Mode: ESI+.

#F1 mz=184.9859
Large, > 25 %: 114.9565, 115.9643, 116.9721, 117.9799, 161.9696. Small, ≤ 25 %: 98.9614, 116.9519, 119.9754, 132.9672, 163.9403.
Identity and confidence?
Reads as inorganic or metal-containing ion. Confidence 0.80. Observed at 4.1 min.

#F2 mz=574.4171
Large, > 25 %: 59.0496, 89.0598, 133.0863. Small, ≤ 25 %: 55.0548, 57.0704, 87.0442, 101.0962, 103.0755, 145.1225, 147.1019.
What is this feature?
Ion C27H60NO11+, likely [M+NH4]+ of C27H56O11; structure open. Class: Organooxygen compounds. Confidence 0.81. Observed at 4.0 min.
Possible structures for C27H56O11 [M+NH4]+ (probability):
  0.21 CCCCOCCOCCOCCOCCOCCOCCOCCOCCOCCOCCOC(C)C
  0.06 CCCCOCCOCCOCCOCCOCCOCCOCCOCCOCCOCCOCCC
  0.73 other
Peak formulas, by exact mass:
  55.0548 C4H7+
  57.0704 C4H9+
  59.0496 C3H7O+
  87.0442 C4H7O2+
  89.0598 C4H9O2+
  101.0962 C6H13O+
  103.0755 C5H11O2+
  133.0863 C6H13O3+
  145.1225 C8H17O2+
  147.1019 C7H15O3+

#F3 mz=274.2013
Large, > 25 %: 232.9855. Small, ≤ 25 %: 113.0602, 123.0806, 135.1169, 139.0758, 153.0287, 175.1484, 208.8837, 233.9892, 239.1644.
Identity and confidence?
Ion formula probably C14H28NO4+. A better scan would help confirm this. Much of the strong signal is not assigned to this ion. Observed at 3.7 min.

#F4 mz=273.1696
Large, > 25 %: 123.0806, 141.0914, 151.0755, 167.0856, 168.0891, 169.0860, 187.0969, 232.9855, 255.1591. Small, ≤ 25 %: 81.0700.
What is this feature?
Ion formula probably C14H25O5+. A better scan would help confirm this. Confidence 0.72. Observed at 3.5 min.
Peak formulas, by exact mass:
  81.0700 C6H9+
  123.0806 C8H11O+
  141.0914 C8H13O2+
  169.0860 C9H13O3+
  187.0969 C9H15O4+ (loss of C5H10O)
  255.1591 C14H23O4+ (loss of H2O)

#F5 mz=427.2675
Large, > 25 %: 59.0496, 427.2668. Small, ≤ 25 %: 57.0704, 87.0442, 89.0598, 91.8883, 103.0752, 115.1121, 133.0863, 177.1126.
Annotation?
Ion C21H40NaO7+, likely [M+Na]+ of C21H40O7; structure open. This ion alone may not settle the call. Confidence 0.87. Observed at 3.9 min.
Peak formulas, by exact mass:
  57.0704 C4H9+
  59.0496 C3H7O+
  87.0442 C4H7O2+
  89.0598 C4H9O2+
  103.0752 C5H11O2+
  115.1121 C7H15O+
  133.0863 C6H13O3+
  177.1126 C8H17O4+
  427.2668 precursor

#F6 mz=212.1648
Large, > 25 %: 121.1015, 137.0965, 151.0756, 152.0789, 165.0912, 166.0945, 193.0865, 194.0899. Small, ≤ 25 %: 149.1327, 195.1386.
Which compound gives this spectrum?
Ion C12H22NO2+, likely [M+NH4]+ of C12H18O2; structure open. Much of the strong signal is not assigned to this ion. Observed at 3.5 min.

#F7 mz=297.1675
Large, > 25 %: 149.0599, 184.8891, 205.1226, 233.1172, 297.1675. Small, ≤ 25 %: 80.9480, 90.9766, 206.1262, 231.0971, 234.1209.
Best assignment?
Formula: undetermined. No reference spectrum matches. Observed at 4.0 min.

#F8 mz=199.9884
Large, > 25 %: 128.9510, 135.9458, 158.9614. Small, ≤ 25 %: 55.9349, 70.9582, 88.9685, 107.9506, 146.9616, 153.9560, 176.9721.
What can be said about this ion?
Reads as inorganic or metal-containing ion. Confidence 0.80. Observed at 3.7 min.

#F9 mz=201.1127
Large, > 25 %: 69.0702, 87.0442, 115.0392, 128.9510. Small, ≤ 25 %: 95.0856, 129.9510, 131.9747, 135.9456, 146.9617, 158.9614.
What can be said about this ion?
Ion formula probably C10H17O4+. Confidence 0.52. Observed at 3.6 min.
Possible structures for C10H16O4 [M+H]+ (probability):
  0.17 1,7-dioxacyclododecane-2,6-dione, O=C1CCCC(=O)OCCCCCO1
  0.83 other
Peak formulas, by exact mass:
  69.0702 C5H9+
  87.0442 C4H7O2+
  95.0856 C7H11+
  115.0392 C5H7O3+ (loss of C5H10O)

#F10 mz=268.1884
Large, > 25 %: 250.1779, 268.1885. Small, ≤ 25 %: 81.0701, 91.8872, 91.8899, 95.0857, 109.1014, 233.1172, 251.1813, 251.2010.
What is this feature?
Mass differences fit H2O to 250.1779. Formula: undetermined. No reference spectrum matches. Observed at 4.1 min.

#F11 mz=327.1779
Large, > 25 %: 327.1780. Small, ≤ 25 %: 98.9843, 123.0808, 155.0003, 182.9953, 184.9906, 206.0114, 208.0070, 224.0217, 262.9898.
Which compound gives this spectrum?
Ion formula probably C15H28NaO6+. A better scan would help confirm this. Observed at 3.6 min.

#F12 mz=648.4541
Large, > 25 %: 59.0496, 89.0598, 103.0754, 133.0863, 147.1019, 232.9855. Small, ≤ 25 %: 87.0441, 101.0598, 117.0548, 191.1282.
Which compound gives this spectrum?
Ion C30H66NO13+, likely [M+NH4]+ of C30H62O13; structure open. Class: Organooxygen compounds. Confidence 0.85. Observed at 3.5 min.
Peak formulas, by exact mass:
  59.0496 C3H7O+
  87.0441 C4H7O2+
  89.0598 C4H9O2+
  101.0598 C5H9O2+
  103.0754 C5H11O2+
  117.0548 C5H9O3+
  133.0863 C6H13O3+
  147.1019 C7H15O3+
  191.1282 C9H19O4+

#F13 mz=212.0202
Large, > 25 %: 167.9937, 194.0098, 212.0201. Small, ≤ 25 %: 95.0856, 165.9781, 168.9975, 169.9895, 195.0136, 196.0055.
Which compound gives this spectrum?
Likely 2-(1,3-benzothiazol-2-ylsulfanyl)ethanol, OCCSc1nc2ccccc2s1 (C9H9NOS2, [M+H]+). Class: Benzothiazoles. Confidence 0.78. Observed at 3.7 min.
Possible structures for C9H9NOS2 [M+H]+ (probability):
  0.78 2-(1,3-benzothiazol-2-ylsulfanyl)ethanol, OCCSc1nc2ccccc2s1
  0.22 other
Peak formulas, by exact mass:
  165.9781 C7H4NS2+ (loss of C2H6O)
  167.9937 C7H6NS2+ (loss of C2H4O)
  194.0098 C9H8NS2+ (loss of H2O)
  212.0201 precursor

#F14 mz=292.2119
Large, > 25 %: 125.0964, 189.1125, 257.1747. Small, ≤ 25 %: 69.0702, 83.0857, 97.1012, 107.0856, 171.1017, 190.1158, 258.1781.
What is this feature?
Tentatively neopentyl glycol azelate, CC(C)(CO)COC(=O)CCCCCCCC(=O)O (C14H26O5, [M+NH4]+). Confidence 0.54. Observed at 3.9 min.
Possible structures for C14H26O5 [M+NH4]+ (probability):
  0.54 neopentyl glycol azelate, CC(C)(CO)COC(=O)CCCCCCCC(=O)O
  0.04 9-(5-hydroxypentoxy)-9-oxononanoic acid, O=C(O)CCCCCCCC(=O)OCCCCCO
  0.42 other
Peak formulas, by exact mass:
  69.0702 C5H9+
  83.0857 C6H11+
  97.1012 C7H13+
  107.0856 C8H11+
  125.0964 C8H13O+
  189.1125 C9H17O4+
  257.1747 C14H25O4+ (loss of H2O + NH3)

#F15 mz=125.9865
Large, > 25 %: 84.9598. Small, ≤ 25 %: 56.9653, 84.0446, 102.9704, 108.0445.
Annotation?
Probably not a sample metabolite as such: calcium adduct ion, CaC3H4NO2+. Confidence 0.65. Observed at 3.9 min.

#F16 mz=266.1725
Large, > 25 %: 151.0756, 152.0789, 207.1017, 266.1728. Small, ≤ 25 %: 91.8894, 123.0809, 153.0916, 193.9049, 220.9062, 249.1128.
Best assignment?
Ion formula C13H25NNaO3+; adduct and structure open. This ion alone may not settle the call. Much of the strong signal is not assigned to this ion. Observed at 3.8 min.

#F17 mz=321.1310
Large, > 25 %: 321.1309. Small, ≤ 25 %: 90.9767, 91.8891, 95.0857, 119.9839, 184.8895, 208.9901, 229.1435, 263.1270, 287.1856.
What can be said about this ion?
Ion formula C12H26KO7+; adduct and structure open. This ion alone may not settle the call. Observed at 3.6 min.

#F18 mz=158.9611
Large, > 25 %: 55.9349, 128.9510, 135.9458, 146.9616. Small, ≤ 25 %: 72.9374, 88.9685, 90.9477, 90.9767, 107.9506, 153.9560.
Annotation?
Reads as inorganic or metal-containing ion. Confidence 0.80. Observed at 3.7 min.

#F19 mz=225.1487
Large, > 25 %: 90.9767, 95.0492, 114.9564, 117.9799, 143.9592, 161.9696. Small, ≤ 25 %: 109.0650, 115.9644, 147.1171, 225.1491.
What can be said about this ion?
Ion formula C13H21O3+; adduct and structure open. A better scan would help confirm this. Much of the strong signal is not assigned to this ion. Observed at 3.5 min.

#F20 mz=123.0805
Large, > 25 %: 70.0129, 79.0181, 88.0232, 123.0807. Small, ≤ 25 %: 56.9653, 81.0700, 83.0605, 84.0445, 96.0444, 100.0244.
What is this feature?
Ion C8H11O+, likely [M+H]+ of C8H10O; structure open. Observed at 3.8 min.

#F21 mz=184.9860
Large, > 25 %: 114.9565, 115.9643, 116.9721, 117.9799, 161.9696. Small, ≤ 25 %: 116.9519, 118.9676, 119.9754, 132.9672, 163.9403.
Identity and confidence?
Reads as inorganic or metal-containing ion. Confidence 0.80. Observed at 3.6 min.

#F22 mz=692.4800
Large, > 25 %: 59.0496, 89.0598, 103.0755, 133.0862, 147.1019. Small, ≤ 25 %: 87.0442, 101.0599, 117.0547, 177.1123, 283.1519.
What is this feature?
Ion C32H70NO14+, likely [M+NH4]+ of C32H66O14; structure open. Class: Organooxygen compounds. Confidence 0.72. Observed at 3.6 min.
Peak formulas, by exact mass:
  59.0496 C3H7O+
  87.0442 C4H7O2+
  89.0598 C4H9O2+
  101.0599 C5H9O2+
  103.0755 C5H11O2+
  117.0547 C5H9O3+
  133.0862 C6H13O3+
  147.1019 C7H15O3+
  177.1123 C8H17O4+

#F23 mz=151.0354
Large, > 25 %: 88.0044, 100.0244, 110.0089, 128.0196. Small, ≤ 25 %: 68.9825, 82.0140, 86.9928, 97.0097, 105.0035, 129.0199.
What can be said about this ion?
Probably not a sample metabolite as such: magnesium adduct ion, MgC5H7N2O2+. A better scan would help confirm this. Confidence 0.77. Observed at 4.0 min.

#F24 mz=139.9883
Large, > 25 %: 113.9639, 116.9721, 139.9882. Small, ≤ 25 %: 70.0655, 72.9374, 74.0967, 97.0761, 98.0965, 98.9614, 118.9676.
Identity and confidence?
Reads as inorganic or metal-containing ion. Confidence 0.80. Observed at 3.6 min.

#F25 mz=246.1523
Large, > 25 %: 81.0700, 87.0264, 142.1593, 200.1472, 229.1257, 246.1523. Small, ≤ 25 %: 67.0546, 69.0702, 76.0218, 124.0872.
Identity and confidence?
Likely 2-octyl-1,3-thiazolidine-4-carboxylic acid, CCCCCCCCC1NC(C(=O)O)CS1 (C12H23NO2S, [M+H]+). Class: Carboxylic acids and derivatives. Confidence 0.70. Observed at 3.8 min.
Possible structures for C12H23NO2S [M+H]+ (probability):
  0.70 2-octyl-1,3-thiazolidine-4-carboxylic acid, CCCCCCCCC1NC(C(=O)O)CS1
  0.30 other
Peak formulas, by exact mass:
  67.0546 C5H7+
  69.0702 C5H9+
  76.0218 C2H6NS+
  81.0700 C6H9+
  87.0264 C4H7S+
  142.1593 C9H20N+
  200.1472 C11H22NS+ (loss of CH2O2)
  229.1257 C12H21O2S+ (loss of NH3)
  246.1523 precursor

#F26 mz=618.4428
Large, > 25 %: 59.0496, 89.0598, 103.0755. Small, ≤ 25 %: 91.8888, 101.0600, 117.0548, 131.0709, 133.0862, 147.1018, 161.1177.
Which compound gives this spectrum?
Ion C29H64NO12+, likely [M+NH4]+ of C29H60O12; structure open. Class: Organooxygen compounds. Confidence 0.84. Observed at 3.7 min.
Possible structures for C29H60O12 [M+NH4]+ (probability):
  0.44 CCCCCCOCCOCCOCCOCCOCCOCCOCCOCCOCCOCCOCCOC
  0.56 other
Peak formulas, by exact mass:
  59.0496 C3H7O+
  89.0598 C4H9O2+
  101.0600 C5H9O2+
  103.0755 C5H11O2+
  117.0548 C5H9O3+
  131.0709 C6H11O3+
  133.0862 C6H13O3+
  147.1018 C7H15O3+
  161.1177 C8H17O3+

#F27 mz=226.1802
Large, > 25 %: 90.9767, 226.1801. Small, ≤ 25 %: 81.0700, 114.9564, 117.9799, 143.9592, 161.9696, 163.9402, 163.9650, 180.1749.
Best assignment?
Ion formula probably C13H24NO2+. A better scan would help confirm this. Much of the strong signal is not assigned to this ion. Observed at 3.8 min.

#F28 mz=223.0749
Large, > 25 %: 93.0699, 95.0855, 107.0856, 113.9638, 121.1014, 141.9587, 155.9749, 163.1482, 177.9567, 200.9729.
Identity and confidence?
Small ions: 95.0855 C7H11+, 93.0699 C7H9+. Formula: undetermined. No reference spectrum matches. Observed at 3.6 min.

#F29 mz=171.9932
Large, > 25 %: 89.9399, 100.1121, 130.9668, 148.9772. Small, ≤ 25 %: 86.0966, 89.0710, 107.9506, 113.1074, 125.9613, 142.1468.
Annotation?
Reads as inorganic or metal-containing ion. Confidence 0.80. Observed at 3.9 min.

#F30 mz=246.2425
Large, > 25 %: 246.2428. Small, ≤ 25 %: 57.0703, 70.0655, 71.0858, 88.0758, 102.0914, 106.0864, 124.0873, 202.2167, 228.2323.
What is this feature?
Ion formula C14H32NO2+; adduct and structure open. Confidence 1.00. Observed at 3.7 min.
Peak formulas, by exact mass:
  57.0703 C4H9+
  71.0858 C5H11+
  202.2167 C12H28NO+ (loss of C2H4O)
  228.2323 C14H30NO+ (loss of H2O)
  246.2428 precursor

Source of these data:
Species: Homo sapiens
Instrument: Q Exactive
Study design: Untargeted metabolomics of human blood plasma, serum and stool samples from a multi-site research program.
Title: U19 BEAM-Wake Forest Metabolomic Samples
Keywords: Serum, Plasma, Fecal
